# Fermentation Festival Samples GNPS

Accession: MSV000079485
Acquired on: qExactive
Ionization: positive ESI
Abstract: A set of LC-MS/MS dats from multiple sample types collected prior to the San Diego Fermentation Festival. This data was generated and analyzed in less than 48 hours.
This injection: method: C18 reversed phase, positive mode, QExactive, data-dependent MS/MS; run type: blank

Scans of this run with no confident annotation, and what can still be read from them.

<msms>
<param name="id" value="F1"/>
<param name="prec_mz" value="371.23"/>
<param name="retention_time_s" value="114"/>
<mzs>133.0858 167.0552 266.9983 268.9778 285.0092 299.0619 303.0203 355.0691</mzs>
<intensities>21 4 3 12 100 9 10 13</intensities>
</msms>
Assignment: Reads as siloxane background ion. (p = 0.95)

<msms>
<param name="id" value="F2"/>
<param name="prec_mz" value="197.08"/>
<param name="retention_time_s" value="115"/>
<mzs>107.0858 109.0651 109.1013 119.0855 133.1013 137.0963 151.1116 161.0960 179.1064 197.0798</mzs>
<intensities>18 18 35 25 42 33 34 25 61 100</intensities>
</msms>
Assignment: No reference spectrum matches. Formula: undetermined. Low-mass fragments fit 137.0963 C9H13O+, 119.0855 C9H11+, 109.1013 C8H13+, 109.0651 C7H9O+, 107.0858 C8H11+.

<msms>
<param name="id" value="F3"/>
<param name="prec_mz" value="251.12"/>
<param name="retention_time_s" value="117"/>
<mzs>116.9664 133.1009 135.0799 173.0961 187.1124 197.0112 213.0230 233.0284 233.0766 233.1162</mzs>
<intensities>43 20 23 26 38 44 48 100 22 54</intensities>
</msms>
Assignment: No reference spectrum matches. Formula: undetermined. Low-mass fragments fit 133.1009 C10H13+.

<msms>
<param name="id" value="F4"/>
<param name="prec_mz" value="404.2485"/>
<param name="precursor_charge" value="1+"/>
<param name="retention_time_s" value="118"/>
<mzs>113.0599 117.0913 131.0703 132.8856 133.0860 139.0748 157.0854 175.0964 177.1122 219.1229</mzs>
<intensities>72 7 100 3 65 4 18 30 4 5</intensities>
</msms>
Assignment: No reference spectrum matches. Formula: undetermined. Low-mass fragments fit 133.0860 C6H13O3+, 131.0703 C6H11O3+, 117.0913 C6H13O2+, 113.0599 C6H9O2+.

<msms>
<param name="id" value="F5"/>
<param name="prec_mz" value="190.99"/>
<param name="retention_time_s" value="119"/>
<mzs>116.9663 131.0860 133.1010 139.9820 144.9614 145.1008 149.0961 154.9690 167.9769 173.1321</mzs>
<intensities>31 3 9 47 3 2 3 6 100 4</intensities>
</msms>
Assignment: Reads as inorganic or metal-containing ion. (p = 0.80)

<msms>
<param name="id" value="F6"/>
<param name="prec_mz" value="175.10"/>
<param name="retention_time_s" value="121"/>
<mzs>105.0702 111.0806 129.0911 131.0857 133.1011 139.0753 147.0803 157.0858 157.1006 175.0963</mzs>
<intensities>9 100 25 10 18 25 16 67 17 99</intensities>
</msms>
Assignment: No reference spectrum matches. Formula: undetermined. Low-mass fragments fit 133.1011 C10H13+, 131.0857 C10H11+, 105.0702 C8H9+.

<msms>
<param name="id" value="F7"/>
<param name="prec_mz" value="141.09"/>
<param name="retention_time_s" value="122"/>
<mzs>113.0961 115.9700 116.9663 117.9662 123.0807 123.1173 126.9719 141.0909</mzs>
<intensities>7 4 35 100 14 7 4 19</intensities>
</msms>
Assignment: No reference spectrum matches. Formula: undetermined. Low-mass fragments fit 123.0807 C8H11O+, 113.0961 C7H13O+.

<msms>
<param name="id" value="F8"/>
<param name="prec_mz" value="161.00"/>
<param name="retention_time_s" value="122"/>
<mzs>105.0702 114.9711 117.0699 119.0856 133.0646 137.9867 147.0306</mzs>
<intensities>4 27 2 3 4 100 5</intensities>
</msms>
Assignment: Reads as inorganic or metal-containing ion. (p = 0.80)

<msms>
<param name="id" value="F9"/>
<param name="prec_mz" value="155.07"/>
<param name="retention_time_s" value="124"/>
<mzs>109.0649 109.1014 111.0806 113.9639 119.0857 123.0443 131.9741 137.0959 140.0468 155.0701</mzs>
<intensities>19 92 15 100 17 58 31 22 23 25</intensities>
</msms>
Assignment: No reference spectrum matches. Formula: undetermined. Low-mass fragments fit 123.0443 C7H7O2+, 111.0806 C7H11O+, 109.0649 C7H9O+.

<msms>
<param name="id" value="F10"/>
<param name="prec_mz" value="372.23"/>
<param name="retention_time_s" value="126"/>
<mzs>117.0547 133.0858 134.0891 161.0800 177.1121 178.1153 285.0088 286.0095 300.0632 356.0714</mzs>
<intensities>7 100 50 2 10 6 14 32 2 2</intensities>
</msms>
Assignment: [M+H]+ of C16H34O9; best candidate, uncertain: Octaethylene glycol, OCCOCCOCCOCCOCCOCCOCCOCCO. The selected precursor is its M+1 isotope peak. (p = 0.69)

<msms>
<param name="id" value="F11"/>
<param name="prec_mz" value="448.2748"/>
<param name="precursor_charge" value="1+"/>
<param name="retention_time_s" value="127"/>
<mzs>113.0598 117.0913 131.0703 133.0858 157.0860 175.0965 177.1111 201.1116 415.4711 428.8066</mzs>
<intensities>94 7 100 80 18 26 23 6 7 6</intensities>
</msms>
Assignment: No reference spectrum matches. Formula: undetermined. Low-mass fragments fit 157.0860 C8H13O3+, 131.0703 C6H11O3+, 117.0913 C6H13O2+, 113.0598 C6H9O2+.

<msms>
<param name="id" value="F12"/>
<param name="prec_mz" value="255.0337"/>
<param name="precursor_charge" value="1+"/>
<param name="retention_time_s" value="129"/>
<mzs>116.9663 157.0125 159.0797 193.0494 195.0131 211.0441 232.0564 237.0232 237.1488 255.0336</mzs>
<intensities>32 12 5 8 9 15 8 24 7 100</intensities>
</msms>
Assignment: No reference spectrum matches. Formula: undetermined.

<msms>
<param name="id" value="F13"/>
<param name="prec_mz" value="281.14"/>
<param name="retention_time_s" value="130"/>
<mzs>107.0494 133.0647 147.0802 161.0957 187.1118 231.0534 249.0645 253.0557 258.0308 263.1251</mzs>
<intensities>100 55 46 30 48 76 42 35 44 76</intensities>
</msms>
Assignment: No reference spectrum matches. Formula: undetermined. Low-mass fragments fit 107.0494 C7H7O+.

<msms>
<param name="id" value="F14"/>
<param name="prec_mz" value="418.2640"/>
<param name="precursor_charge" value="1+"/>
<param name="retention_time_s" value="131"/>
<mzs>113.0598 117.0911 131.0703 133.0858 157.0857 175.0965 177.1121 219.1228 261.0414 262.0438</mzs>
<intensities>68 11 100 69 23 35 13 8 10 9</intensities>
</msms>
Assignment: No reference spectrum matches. Formula: undetermined. Low-mass fragments fit 131.0703 C6H11O3+, 117.0911 C6H13O2+, 113.0598 C6H9O2+.

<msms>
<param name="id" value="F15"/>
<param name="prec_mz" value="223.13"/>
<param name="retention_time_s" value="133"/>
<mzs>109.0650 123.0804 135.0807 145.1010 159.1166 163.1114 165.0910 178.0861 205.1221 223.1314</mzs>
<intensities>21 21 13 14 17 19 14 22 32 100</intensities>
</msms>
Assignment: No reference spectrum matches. Formula: undetermined.

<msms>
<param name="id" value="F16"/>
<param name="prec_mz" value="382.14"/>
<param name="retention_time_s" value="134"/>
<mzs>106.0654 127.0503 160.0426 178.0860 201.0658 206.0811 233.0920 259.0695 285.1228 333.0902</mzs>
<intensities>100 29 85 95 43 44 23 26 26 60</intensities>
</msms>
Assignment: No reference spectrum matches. Formula: undetermined. Low-mass fragments fit 127.0503 C5H7N2O2+, 106.0654 C7H8N+.

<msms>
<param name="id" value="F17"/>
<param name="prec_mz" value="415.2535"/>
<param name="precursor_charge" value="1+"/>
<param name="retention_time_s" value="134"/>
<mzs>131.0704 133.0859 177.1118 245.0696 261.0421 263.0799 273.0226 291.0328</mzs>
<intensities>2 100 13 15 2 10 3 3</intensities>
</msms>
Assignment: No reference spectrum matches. Formula: undetermined. Low-mass fragments fit 133.0859 C6H13O3+.

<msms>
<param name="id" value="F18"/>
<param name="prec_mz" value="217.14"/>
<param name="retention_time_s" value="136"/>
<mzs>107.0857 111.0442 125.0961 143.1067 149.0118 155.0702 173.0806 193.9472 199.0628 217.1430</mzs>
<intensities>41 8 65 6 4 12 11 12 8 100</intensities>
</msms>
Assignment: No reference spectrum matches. Formula: undetermined.

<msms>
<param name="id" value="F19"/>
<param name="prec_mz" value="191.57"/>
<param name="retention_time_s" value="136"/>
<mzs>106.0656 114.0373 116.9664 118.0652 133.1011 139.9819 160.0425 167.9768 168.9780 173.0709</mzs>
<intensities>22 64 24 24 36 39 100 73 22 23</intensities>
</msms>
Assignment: Reads as inorganic or metal-containing ion. A better scan would help confirm this. (p = 0.78)

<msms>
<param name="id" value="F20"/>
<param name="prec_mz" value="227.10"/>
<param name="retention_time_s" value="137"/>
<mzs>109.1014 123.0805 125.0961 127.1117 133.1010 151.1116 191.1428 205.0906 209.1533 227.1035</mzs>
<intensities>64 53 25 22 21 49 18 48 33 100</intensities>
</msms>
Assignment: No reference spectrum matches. Formula: undetermined.

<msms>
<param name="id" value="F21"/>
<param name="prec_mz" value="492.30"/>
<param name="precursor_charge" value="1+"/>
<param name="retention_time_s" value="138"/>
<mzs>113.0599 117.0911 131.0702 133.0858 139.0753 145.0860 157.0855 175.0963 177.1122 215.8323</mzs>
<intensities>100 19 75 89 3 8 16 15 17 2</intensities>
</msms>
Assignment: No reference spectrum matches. Formula: undetermined. Low-mass fragments fit 145.0860 C7H13O3+, 131.0702 C6H11O3+, 117.0911 C6H13O2+, 113.0599 C6H9O2+.

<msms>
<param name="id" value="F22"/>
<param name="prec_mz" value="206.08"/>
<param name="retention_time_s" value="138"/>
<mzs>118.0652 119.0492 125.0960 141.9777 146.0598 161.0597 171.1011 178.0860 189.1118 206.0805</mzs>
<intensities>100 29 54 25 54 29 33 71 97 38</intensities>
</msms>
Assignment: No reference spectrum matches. Formula: undetermined. Low-mass fragments fit 125.0960 C8H13O+, 118.0652 C8H8N+.

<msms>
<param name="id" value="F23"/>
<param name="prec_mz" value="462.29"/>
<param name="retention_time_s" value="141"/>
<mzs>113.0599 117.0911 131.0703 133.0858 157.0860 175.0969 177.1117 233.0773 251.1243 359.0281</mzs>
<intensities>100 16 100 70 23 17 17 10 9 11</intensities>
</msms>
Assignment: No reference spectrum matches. Formula: undetermined. Low-mass fragments fit 157.0860 C8H13O3+, 131.0703 C6H11O3+, 117.0911 C6H13O2+, 113.0599 C6H9O2+.

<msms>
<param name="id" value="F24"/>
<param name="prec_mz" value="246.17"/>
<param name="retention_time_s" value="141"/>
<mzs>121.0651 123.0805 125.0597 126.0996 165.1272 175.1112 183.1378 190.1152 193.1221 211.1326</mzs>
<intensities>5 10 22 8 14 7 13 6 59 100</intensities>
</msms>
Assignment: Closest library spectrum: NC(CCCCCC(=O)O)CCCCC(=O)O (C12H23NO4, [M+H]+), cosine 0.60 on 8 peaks; too weak to name it. Formula: undetermined.

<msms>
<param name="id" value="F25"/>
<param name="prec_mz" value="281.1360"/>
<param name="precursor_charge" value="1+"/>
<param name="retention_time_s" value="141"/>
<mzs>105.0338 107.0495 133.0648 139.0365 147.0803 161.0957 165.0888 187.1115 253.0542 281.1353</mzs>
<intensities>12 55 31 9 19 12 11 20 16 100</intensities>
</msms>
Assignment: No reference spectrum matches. Formula: undetermined.

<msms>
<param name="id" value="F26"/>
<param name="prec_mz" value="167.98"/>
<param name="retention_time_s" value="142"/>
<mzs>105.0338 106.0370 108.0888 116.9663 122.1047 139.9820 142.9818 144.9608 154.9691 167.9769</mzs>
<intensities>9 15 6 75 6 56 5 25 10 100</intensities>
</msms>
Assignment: Reads as inorganic or metal-containing ion. (p = 0.80)

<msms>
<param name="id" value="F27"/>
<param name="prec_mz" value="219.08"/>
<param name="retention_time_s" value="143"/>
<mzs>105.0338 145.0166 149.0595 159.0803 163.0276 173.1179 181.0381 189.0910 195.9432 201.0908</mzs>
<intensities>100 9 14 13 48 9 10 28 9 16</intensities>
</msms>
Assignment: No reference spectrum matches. Formula: undetermined.

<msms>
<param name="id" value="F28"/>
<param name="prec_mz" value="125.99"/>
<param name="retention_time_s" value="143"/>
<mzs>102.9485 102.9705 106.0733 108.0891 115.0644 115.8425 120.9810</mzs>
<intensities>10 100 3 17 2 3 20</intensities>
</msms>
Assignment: Reads as inorganic or metal-containing ion. (p = 0.80)

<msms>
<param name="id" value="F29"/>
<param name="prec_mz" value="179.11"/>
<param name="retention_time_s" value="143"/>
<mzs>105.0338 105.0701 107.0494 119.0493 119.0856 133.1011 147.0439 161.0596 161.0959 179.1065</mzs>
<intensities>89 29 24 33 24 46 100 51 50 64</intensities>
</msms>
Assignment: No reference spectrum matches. Formula: undetermined.

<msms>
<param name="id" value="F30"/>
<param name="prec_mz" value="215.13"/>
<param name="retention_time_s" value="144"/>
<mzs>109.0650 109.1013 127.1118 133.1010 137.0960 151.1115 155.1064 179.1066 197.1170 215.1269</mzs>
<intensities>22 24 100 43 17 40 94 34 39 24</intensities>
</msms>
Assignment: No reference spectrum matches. Formula: undetermined. Low-mass fragments fit 109.1013 C8H13+.
